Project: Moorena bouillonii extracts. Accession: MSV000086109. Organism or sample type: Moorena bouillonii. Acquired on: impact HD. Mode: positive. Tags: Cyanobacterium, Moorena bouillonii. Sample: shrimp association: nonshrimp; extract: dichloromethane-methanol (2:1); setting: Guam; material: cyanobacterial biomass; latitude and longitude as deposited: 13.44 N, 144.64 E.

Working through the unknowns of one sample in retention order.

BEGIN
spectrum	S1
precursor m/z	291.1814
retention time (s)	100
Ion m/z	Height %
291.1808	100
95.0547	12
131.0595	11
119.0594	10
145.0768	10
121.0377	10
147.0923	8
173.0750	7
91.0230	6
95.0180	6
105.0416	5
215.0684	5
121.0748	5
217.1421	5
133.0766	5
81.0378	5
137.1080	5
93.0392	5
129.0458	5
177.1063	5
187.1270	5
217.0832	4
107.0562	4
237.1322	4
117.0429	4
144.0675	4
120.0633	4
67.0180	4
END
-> Fragments with one fitting formula: 147.0923 C9H11N2+, 137.1080 C8H13N2+, 133.0766 C8H9N2+, 67.0180 C4H3O+.

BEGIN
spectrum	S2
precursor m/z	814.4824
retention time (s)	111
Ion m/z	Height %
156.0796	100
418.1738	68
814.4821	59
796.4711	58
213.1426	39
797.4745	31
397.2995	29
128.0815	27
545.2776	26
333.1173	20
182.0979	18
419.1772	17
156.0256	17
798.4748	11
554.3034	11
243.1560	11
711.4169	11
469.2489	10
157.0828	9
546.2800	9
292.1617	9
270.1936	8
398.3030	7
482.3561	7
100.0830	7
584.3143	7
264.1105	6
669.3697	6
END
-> Mass differences fit H2O to 796.4711. Fragments with one fitting formula: 128.0815 C5H10N3O+.

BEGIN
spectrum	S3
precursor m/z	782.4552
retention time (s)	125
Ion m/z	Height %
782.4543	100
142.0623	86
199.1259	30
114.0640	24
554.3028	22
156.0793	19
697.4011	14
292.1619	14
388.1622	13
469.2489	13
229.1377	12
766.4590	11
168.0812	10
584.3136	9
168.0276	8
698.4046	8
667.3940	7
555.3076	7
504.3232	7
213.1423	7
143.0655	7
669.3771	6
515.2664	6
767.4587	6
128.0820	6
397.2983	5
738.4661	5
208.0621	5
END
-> Fragments with one fitting formula: 168.0812 C12H10N+, 128.0820 C5H10N3O+.
